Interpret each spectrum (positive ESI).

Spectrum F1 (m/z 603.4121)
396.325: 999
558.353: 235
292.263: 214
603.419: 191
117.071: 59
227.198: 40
Mass differences fit C2H7N to 558.353. By mass alone: 117.071 C9H9+. Elutes at 270 s.

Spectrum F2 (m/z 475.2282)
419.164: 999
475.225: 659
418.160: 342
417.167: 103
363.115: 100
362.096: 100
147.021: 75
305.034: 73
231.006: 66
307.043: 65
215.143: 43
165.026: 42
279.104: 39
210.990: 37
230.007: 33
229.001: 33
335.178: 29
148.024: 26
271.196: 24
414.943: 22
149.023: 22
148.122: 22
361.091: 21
Formula candidates: C21H35N2O10+ 0.08. Elutes at 271 s.

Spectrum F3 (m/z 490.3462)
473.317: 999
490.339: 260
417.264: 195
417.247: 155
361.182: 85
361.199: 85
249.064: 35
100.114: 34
Formula candidates: C27H49NNaO5+ 0.09. Elutes at 272 s.

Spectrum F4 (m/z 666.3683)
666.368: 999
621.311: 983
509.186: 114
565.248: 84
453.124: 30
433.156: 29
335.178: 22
Formula candidates: C31H56NO14+ 0.36. Mass differences fit C2H7N to 621.311. Elutes at 275 s.

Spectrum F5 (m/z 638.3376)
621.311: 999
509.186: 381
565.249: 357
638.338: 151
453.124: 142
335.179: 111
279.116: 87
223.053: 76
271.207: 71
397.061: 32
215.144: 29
Best ion formula, uncertain: C33H54NO7P2+. Elutes at 279 s.
Peak formulas, by exact mass: 638.338 precursor; 621.311 C33H51O7P2+ (NH3 lost); 565.249 C29H43O7P2+ (C4H11N lost); 509.186 C25H35O7P2+; 453.124 C21H27O7P2+; 271.207 C19H27O+
Candidates for C33H50O7P2 [M+NH4]+, with the chance of each: CC(C)(C)c1ccc(OP2OCC3(CO2)COP(=O)(Oc2ccc(C(C)(C)C)cc2C(C)(C)C)OC3)c(C(C)(C)C)c1 0.38; none of these 0.62

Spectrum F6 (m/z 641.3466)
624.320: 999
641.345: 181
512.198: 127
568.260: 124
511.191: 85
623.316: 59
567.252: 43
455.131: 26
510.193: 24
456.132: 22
Formula candidates: C28H53N2O14+ 0.21; C41H45N4O3+ 0.13. Mass differences fit NH3 to 624.320. Elutes at 279 s.

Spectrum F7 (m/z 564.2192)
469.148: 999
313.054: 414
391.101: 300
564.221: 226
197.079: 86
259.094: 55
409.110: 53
Formula candidates: C29H35NNaO9+ 0.14. Elutes at 284 s.

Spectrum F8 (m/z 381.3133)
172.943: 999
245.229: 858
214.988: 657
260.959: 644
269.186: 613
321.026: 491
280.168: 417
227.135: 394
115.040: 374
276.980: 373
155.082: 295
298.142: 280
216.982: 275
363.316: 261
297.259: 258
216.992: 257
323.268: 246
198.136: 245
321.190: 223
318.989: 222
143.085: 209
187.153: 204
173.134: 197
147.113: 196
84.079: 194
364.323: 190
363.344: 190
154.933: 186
By mass alone: 173.134 C13H17+, 115.040 C5H7O3+. Elutes at 290 s.

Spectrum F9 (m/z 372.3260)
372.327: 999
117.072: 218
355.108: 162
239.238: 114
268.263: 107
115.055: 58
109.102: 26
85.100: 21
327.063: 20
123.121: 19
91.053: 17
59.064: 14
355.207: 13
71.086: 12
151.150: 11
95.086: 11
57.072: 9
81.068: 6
By mass alone: 115.055 C9H7+, 109.102 C8H13+, 95.086 C7H11+, 71.086 C5H11+. Elutes at 291 s.

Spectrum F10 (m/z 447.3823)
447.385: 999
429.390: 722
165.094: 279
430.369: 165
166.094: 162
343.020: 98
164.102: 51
Best ion formula, uncertain: C29H51O3+. This ion alone may not settle the call. Elutes at 292 s.

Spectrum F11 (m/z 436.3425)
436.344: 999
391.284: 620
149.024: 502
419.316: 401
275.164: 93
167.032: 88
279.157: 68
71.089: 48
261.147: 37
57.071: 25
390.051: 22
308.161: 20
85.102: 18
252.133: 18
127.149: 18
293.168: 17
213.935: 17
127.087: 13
Likely Diisononyl phthalate, CC(C)CCCCCCOC(=O)c1ccccc1C(=O)OCCCCCCC(C)C or a close isomer (C26H42O4, [M+NH4]+). Class: Benzene and substituted derivatives. Elutes at 295 s.
Peak formulas, by exact mass: 436.344 precursor; 419.316 C26H43O4+ (NH3 lost); 391.284 C24H39O4+ (C2H7N lost); 279.157 C16H23O4+; 149.024 C8H5O3+; 57.071 C4H9+
Candidates for C26H42O4 [M+NH4]+, with the chance of each: Diisononyl phthalate, CC(C)CCCCCCOC(=O)c1ccccc1C(=O)OCCCCCCC(C)C 0.76; Bis(3,5,5-trimethylhexyl) phthalate, CC(CCOC(=O)c1ccccc1C(=O)OCCC(C)CC(C)(C)C)CC(C)(C)C 0.06; Dinonyl phthalate, CCCCCCCCCOC(=O)c1ccccc1C(=O)OCCCCCCCCC 0.03; none of these 0.15

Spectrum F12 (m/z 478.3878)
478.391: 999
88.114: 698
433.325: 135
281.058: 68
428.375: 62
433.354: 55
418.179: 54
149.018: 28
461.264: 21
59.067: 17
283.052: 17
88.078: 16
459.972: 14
The ion is C29H52NO4+. A better scan would help confirm this. Elutes at 296 s.

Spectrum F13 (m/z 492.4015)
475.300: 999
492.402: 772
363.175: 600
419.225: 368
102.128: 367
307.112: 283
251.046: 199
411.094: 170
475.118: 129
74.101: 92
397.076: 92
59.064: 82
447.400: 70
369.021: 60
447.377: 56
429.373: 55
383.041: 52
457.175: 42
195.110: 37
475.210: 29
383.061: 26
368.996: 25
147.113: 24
Best ion formula, uncertain: C30H54NO4+. The call may need more than this one scan. Some main peaks are unassigned, so the spectrum may be mixed. Elutes at 296 s.

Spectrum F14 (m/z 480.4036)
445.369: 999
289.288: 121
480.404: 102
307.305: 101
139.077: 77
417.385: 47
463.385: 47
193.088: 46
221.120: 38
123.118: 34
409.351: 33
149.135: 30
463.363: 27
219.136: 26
Best ion formula, uncertain: C29H54NO4+. This ion alone may not settle the call. Elutes at 297 s.
Peak formulas, by exact mass: 480.404 precursor; 445.369 C29H49O3+ (H2O + NH3 lost); 289.288 C21H37+; 193.088 C11H13O3+; 139.077 C8H11O2+

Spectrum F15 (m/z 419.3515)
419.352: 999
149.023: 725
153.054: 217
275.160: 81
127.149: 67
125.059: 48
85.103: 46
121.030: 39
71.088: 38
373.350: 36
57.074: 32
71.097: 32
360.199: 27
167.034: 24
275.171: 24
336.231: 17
Best ion formula, uncertain: C27H47O3+. The call may need more than this one scan. Elutes at 300 s.

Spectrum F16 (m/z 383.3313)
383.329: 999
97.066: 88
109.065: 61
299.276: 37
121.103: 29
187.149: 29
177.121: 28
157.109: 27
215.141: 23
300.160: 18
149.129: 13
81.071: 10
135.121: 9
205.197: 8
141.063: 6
Formula candidates: C27H43O+ 0.64. Assuming C27H43O+: fragment formulas: 299.276 C22H35+, 205.197 C15H25+, 187.149 C14H19+, 121.103 C9H13+, 109.065 C7H9O+, 97.066 C6H9O+, 81.071 C6H9+. Elutes at 302 s.

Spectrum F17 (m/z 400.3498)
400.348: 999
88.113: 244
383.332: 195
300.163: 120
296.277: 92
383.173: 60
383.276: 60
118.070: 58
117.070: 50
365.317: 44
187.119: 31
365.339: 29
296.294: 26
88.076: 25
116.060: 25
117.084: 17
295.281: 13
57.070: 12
Mass differences fit H2O + NH3 to 365.317. By mass alone: 88.113 C5H14N+, 88.076 C4H10NO+. Elutes at 302 s.

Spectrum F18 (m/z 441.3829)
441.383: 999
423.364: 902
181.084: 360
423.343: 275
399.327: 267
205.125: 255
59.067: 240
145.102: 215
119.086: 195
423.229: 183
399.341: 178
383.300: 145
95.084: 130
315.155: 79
Mass differences fit C3H6 to 399.341. By mass alone: 145.102 C11H13+, 119.086 C9H11+. Elutes at 302 s.

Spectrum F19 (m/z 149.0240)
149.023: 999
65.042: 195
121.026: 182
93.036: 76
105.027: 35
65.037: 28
Best ion formula, uncertain: C8H5O3+. Possibly formed in the source. Elutes at 304 s.

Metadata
Source: Homo sapiens
Time: 7 days
Dose: 1 uM
Material: white adipose tissue
Method: positive ion mode
Data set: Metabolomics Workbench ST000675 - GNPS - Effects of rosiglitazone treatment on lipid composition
